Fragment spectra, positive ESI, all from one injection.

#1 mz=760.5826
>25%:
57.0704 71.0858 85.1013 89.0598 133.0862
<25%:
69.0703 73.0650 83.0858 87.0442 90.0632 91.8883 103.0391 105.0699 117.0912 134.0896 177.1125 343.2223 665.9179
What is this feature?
Fragments with one fitting formula: 133.0862 C6H13O3+, 117.0912 C6H13O2+, 103.0391 C4H7O3+, 89.0598 C4H9O2+, 87.0442 C4H7O2+, 85.1013 C6H13+, 73.0650 C4H9O+, 71.0858 C5H11+, 57.0704 C4H9+. Commonly read as 133.0862 (polyethylene glycol unit), 89.0598 (polyethylene glycol unit), though other structures fit. It comes off at 369 s.

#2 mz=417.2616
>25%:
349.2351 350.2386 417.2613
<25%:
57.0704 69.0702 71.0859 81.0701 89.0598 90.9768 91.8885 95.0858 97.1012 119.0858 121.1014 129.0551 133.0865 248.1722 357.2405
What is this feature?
Tentative composition C23H38NaO5+. It comes off at 317 s.
Fragment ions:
  57.0704 = C4H9+
  69.0702 = C5H9+
  71.0859 = C5H11+
  81.0701 = C6H9+
  95.0858 = C7H11+
  97.1012 = C7H13+
  119.0858 = C9H11+
  121.1014 = C9H13+
  129.0551 = C6H9O3+
  349.2351 = C19H34NaO4+ (C4H4O lost)
  357.2405 = C21H34NaO3+ (C2H4O2 lost)
  417.2613 = precursor

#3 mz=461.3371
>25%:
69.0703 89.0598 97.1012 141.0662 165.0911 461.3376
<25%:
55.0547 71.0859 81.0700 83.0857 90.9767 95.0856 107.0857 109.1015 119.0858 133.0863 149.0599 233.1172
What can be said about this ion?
The ion is C27H45N2O4+. This scan alone may not settle the call. It comes off at 319 s.
Fragment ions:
  55.0547 = C4H7+
  69.0703 = C5H9+
  71.0859 = C5H11+
  81.0700 = C6H9+
  83.0857 = C6H11+
  95.0856 = C7H11+
  97.1012 = C7H13+
  107.0857 = C8H11+
  109.1015 = C8H13+
  119.0858 = C9H11+
  141.0662 = C6H9N2O2+
  149.0599 = C9H9O2+
  165.0911 = C10H13O2+
  233.1172 = C14H17O3+
  461.3376 = precursor

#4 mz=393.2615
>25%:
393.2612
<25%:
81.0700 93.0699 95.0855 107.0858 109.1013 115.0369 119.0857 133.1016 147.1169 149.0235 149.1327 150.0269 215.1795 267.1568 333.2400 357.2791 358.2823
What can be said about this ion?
Tentative composition C21H38NaO5+. This ion alone may not settle the call. It comes off at 299 s.
Fragment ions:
  81.0700 = C6H9+
  93.0699 = C7H9+
  95.0855 = C7H11+
  107.0858 = C8H11+
  109.1013 = C8H13+
  115.0369 = C3H8NaO3+
  119.0857 = C9H11+
  133.1016 = C10H13+
  147.1169 = C11H15+
  149.1327 = C11H17+
  215.1795 = C16H23+ (C5H15NaO5 lost)
  267.1568 = C13H24NaO4+ (C8H14O lost)
  333.2400 = C19H34NaO3+ (C2H4O2 lost)
  393.2612 = precursor

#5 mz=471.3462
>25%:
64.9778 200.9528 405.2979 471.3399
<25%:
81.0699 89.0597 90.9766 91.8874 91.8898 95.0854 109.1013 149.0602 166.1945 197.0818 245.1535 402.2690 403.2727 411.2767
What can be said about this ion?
Fragments with one fitting formula: 109.1013 C8H13+, 95.0854 C7H11+, 89.0597 C4H9O2+, 81.0699 C6H9+. It comes off at 394 s.

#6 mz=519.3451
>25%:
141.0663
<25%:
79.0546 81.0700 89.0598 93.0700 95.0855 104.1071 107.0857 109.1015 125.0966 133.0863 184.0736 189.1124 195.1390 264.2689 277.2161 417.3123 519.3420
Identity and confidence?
Fragments with one fitting formula: 141.0663 C6H9N2O2+, 133.0863 C6H13O3+, 125.0966 C8H13O+, 109.1015 C8H13+, 107.0857 C8H11+, 104.1071 C5H14NO+, 95.0855 C7H11+, 93.0700 C7H9+, 89.0598 C4H9O2+, 81.0700 C6H9+, 79.0546 C6H7+. Commonly read as 104.1071 (choline), though other structures fit. It comes off at 292 s.

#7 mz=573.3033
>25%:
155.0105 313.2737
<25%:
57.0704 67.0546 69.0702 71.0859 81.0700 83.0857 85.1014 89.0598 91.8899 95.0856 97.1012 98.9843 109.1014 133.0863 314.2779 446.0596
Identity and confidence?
Likely the lipid LPI 16:0 (C25H49O12P, [M+H]+). It comes off at 310 s.
Fragment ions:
  57.0704 = C4H9+
  67.0546 = C5H7+
  69.0702 = C5H9+
  71.0859 = C5H11+
  81.0700 = C6H9+
  83.0857 = C6H11+
  85.1014 = C6H13+
  89.0598 = C4H9O2+
  95.0856 = C7H11+
  97.1012 = C7H13+
  98.9843 = H4O4P+
  109.1014 = C8H13+
  133.0863 = C6H13O3+
  155.0105 = C3H8O5P+
  313.2737 = C19H37O3+

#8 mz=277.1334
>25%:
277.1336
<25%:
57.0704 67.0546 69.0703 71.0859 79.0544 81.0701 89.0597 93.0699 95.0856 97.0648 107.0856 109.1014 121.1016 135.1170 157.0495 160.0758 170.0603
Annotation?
Fragments with one fitting formula: 135.1170 C10H15+, 121.1016 C9H13+, 109.1014 C8H13+, 107.0856 C8H11+, 97.0648 C6H9O+, 95.0856 C7H11+, 93.0699 C7H9+, 89.0597 C4H9O2+, 81.0701 C6H9+, 79.0544 C6H7+, 71.0859 C5H11+, 69.0703 C5H9+, 67.0546 C5H7+, 57.0704 C4H9+. Commonly read as 89.0597 (polyethylene glycol unit), though other structures fit. It comes off at 306 s.

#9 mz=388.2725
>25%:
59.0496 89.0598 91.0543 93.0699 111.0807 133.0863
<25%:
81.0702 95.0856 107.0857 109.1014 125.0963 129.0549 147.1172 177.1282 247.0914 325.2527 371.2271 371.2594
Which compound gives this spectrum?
Fragments with one fitting formula: 147.1172 C11H15+, 133.0863 C6H13O3+, 129.0549 C6H9O3+, 125.0963 C8H13O+, 111.0807 C7H11O+, 109.1014 C8H13+, 107.0857 C8H11+, 95.0856 C7H11+, 93.0699 C7H9+, 91.0543 C7H7+, 89.0598 C4H9O2+, 81.0702 C6H9+, 59.0496 C3H7O+. Commonly read as 133.0863 (polyethylene glycol unit), 91.0543 (benzyl or tropylium), 89.0598 (polyethylene glycol unit), though other structures fit. It comes off at 293 s.

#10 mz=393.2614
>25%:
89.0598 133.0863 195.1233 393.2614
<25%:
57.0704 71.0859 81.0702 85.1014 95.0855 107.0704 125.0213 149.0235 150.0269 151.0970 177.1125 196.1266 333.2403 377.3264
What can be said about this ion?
Likely formula C21H38O5 ([M+Na]+, ion C21H38NaO5+). It comes off at 387 s.
Fragment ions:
  57.0704 = C4H9+
  71.0859 = C5H11+
  85.1014 = C6H13+
  107.0704 = C4H11O3+
  151.0970 = C6H15O4+
  195.1233 = C8H19O5+ (C13H19Na lost)
  333.2403 = C19H34NaO3+ (C2H4O2 lost)
  393.2614 = precursor

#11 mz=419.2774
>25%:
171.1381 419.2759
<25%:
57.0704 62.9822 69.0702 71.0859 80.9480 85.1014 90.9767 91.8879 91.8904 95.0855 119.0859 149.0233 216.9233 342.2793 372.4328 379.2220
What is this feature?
Likely formula C23H40O5 ([M+Na]+, ion C23H40NaO5+). This ion alone may not settle the call. It comes off at 402 s.
Fragment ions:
  57.0704 = C4H9+
  69.0702 = C5H9+
  71.0859 = C5H11+
  85.1014 = C6H13+
  95.0855 = C7H11+
  119.0859 = C9H11+
  149.0233 = C8H5O3+
  171.1381 = C10H19O2+
  419.2759 = precursor

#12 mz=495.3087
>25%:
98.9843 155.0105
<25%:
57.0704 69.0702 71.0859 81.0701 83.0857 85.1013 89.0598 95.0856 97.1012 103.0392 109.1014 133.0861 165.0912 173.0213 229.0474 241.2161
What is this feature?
Likely formula C24H47O8P ([M+H]+, ion C24H48O8P+). Likely class: Glycerophospholipids. It comes off at 353 s.
Fragment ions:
  57.0704 = C4H9+
  69.0702 = C5H9+
  71.0859 = C5H11+
  81.0701 = C6H9+
  85.1013 = C6H13+
  89.0598 = C4H9O2+
  95.0856 = C7H11+
  97.1012 = C7H13+
  98.9843 = H4O4P+
  103.0392 = C4H7O3+
  109.1014 = C8H13+
  133.0861 = C6H13O3+
  155.0105 = C3H8O5P+
  165.0912 = C10H13O2+
  173.0213 = C3H10O6P+
  229.0474 = C6H14O7P+
  241.2161 = C15H29O2+

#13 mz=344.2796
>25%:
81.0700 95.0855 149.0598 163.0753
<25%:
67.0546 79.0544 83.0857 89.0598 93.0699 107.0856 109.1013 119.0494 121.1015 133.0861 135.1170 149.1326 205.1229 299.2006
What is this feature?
Tentatively Avocadyne Acetate, C#CCCCCCCCCCCCC(O)CC(O)COC(C)=O or a related isomer (C19H34O4, [M+NH4]+). It comes off at 318 s.
Chance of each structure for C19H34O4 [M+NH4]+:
  Avocadyne Acetate, C#CCCCCCCCCCCCC(O)CC(O)COC(C)=O: 0.12
  other: 0.88
Fragment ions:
  67.0546 = C5H7+
  79.0544 = C6H7+
  81.0700 = C6H9+
  83.0857 = C6H11+
  93.0699 = C7H9+
  95.0855 = C7H11+
  107.0856 = C8H11+
  109.1013 = C8H13+
  119.0494 = C8H7O+
  121.1015 = C9H13+
  135.1170 = C10H15+
  149.0598 = C9H9O2+ (C10H29NO2 lost)
  149.1326 = C11H17+ (C8H21NO4 lost)
  163.0753 = C10H11O2+ (C9H27NO2 lost)

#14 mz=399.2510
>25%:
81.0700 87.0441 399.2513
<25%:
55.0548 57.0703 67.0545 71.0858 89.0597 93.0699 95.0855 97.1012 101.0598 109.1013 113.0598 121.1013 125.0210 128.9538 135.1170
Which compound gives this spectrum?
Fragments with one fitting formula: 135.1170 C10H15+, 121.1013 C9H13+, 113.0598 C6H9O2+, 109.1013 C8H13+, 101.0598 C5H9O2+, 97.1012 C7H13+, 95.0855 C7H11+, 93.0699 C7H9+, 89.0597 C4H9O2+, 87.0441 C4H7O2+, 81.0700 C6H9+, 71.0858 C5H11+, 67.0545 C5H7+, 57.0703 C4H9+, 55.0548 C4H7+. Commonly read as 89.0597 (polyethylene glycol unit), though other structures fit. It comes off at 383 s.

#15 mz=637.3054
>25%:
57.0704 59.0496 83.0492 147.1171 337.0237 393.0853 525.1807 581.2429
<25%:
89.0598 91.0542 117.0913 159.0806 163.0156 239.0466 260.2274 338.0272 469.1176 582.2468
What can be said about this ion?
Tentative composition C33H51O8P2+. It comes off at 405 s.
Chance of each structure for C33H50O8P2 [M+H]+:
  CC(C)(C)c1ccc(OP2(=O)OCC3(CO2)COP(=O)(Oc2ccc(C(C)(C)C)cc2C(C)(C)C)OC3)c(C(C)(C)C)c1: 0.49
  other: 0.51
Fragment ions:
  57.0704 = C4H9+
  59.0496 = C3H7O+
  83.0492 = C5H7O+
  91.0542 = C7H7+
  117.0913 = C6H13O2+
  147.1171 = C11H15+
  159.0806 = C11H11O+
  163.0156 = C5H8O4P+
  239.0466 = C11H12O4P+
  337.0237 = C11H15O8P2+
  469.1176 = C21H27O8P2+ (C12H24 lost)
  525.1807 = C25H35O8P2+ (C8H16 lost)
  581.2429 = C29H43O8P2+ (C4H8 lost)

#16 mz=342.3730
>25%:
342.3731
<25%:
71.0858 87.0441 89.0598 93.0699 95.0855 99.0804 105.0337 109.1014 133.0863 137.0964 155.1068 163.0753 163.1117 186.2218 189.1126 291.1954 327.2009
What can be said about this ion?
Fragments with one fitting formula: 137.0964 C9H13O+, 133.0863 C6H13O3+, 109.1014 C8H13+, 99.0804 C6H11O+, 95.0855 C7H11+, 93.0699 C7H9+, 89.0598 C4H9O2+, 87.0441 C4H7O2+, 71.0858 C5H11+. Commonly read as 133.0863 (polyethylene glycol unit), 89.0598 (polyethylene glycol unit), though other structures fit. It comes off at 292 s.

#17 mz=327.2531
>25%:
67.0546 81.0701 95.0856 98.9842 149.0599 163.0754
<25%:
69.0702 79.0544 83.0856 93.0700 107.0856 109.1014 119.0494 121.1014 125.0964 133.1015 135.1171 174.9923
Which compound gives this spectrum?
The ion is C19H35O4+. It comes off at 318 s.
Fragment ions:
  67.0546 = C5H7+
  69.0702 = C5H9+
  79.0544 = C6H7+
  81.0701 = C6H9+
  83.0856 = C6H11+
  93.0700 = C7H9+
  95.0856 = C7H11+
  107.0856 = C8H11+
  109.1014 = C8H13+
  119.0494 = C8H7O+
  121.1014 = C9H13+
  125.0964 = C8H13O+
  133.1015 = C10H13+ (C9H22O4 lost)
  135.1171 = C10H15+ (C9H20O4 lost)
  149.0599 = C9H9O2+ (C10H26O2 lost)
  163.0754 = C10H11O2+ (C9H24O2 lost)

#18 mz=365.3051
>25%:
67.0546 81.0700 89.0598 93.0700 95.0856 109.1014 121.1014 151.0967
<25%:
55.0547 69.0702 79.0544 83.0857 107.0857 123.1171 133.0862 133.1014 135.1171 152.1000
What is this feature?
The ion is C23H41O3+. It comes off at 400 s.
Fragment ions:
  55.0547 = C4H7+
  67.0546 = C5H7+
  69.0702 = C5H9+
  79.0544 = C6H7+
  81.0700 = C6H9+
  83.0857 = C6H11+
  93.0700 = C7H9+
  95.0856 = C7H11+
  107.0857 = C8H11+
  109.1014 = C8H13+
  121.1014 = C9H13+
  123.1171 = C9H15+
  133.1014 = C10H13+
  135.1171 = C10H15+

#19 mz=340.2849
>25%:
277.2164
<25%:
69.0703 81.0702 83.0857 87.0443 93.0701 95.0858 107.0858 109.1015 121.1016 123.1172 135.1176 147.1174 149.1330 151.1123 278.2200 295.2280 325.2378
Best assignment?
Likely formula C20H34O3 ([M+NH4]+, ion C20H38NO3+). It comes off at 342 s.
Fragment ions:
  69.0703 = C5H9+
  81.0702 = C6H9+
  83.0857 = C6H11+
  87.0443 = C4H7O2+
  93.0701 = C7H9+
  95.0858 = C7H11+
  107.0858 = C8H11+
  109.1015 = C8H13+
  121.1016 = C9H13+
  123.1172 = C9H15+
  135.1176 = C10H15+
  147.1174 = C11H15+ (C9H23NO3 lost)
  149.1330 = C11H17+ (C9H21NO3 lost)
  151.1123 = C10H15O+ (C10H23NO2 lost)
  277.2164 = C18H29O2+ (C2H9NO lost)
  295.2280 = C18H31O3+ (C2H7N lost)

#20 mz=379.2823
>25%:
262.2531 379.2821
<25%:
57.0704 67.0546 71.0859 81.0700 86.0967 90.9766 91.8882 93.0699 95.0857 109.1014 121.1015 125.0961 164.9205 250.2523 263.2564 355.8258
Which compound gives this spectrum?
The ion is C21H40NaO4+. This ion alone may not settle the call. It comes off at 311 s.

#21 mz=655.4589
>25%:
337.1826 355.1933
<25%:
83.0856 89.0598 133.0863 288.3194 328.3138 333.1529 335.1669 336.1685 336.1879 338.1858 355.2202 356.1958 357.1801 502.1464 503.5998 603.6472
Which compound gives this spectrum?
Fragments with one fitting formula: 133.0863 C6H13O3+, 89.0598 C4H9O2+. It comes off at 357 s.

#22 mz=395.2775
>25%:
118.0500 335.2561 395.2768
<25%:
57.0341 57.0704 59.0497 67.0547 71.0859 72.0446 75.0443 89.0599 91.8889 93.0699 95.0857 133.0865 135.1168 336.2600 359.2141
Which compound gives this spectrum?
Tentative composition C21H40NaO5+. It comes off at 312 s.

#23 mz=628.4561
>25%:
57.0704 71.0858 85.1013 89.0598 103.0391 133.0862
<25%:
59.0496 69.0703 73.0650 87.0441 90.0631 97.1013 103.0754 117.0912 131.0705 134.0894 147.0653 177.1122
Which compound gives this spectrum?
Fragments with one fitting formula: 147.0653 C6H11O4+, 133.0862 C6H13O3+, 131.0705 C6H11O3+, 117.0912 C6H13O2+, 103.0754 C5H11O2+, 103.0391 C4H7O3+, 89.0598 C4H9O2+, 87.0441 C4H7O2+, 85.1013 C6H13+, 73.0650 C4H9O+, 71.0858 C5H11+, 59.0496 C3H7O+, 57.0704 C4H9+. Commonly read as 133.0862 (polyethylene glycol unit), 89.0598 (polyethylene glycol unit), though other structures fit. It comes off at 365 s.

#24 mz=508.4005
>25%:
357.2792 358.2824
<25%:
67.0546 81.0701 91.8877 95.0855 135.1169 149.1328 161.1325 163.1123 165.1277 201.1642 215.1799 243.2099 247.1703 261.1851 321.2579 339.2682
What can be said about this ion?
Tentative composition C30H54NO5+. This scan alone may not settle the call. Much of the strong signal is not assigned to this ion. It comes off at 405 s.

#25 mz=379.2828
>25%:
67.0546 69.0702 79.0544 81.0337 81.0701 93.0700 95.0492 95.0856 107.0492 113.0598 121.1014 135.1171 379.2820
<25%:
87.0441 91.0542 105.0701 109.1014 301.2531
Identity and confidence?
Fragments with one fitting formula: 135.1171 C10H15+, 121.1014 C9H13+, 113.0598 C6H9O2+, 109.1014 C8H13+, 107.0492 C7H7O+, 105.0701 C8H9+, 95.0856 C7H11+, 95.0492 C6H7O+, 93.0700 C7H9+, 91.0542 C7H7+, 87.0441 C4H7O2+, 81.0701 C6H9+, 81.0337 C5H5O+, 79.0544 C6H7+, 69.0702 C5H9+, 67.0546 C5H7+. Commonly read as 91.0542 (benzyl or tropylium), though other structures fit. It comes off at 391 s.

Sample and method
Sample origin: Homo sapiens
MS platform: Q Exactive
Study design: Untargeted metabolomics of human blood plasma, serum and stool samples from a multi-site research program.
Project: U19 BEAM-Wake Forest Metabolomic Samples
